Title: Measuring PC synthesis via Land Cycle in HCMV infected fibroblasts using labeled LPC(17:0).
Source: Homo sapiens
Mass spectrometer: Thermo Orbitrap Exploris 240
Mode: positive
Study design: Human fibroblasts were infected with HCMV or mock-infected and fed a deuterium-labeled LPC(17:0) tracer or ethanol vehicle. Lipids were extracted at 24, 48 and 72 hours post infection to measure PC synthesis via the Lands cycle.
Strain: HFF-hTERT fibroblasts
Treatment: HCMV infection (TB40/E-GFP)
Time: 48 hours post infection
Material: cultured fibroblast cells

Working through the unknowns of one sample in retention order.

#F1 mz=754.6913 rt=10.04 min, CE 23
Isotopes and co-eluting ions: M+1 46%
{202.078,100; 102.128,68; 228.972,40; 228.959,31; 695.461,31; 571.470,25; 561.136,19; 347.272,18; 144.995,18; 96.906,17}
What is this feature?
Ion formula probably C46H92NO6+.

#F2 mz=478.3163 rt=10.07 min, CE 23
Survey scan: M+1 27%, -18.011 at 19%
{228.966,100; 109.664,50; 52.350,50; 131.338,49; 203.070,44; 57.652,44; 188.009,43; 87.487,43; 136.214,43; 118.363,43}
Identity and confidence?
Ion formula probably C27H44NO6+. This scan alone may not settle the call. Much of the strong signal is not assigned to this ion.

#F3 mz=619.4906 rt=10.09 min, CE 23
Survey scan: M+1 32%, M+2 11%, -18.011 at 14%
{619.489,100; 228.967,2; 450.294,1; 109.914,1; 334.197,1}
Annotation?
Composition C36H68NaO6+; not identified further. Another ion of the same compound would help confirm this.
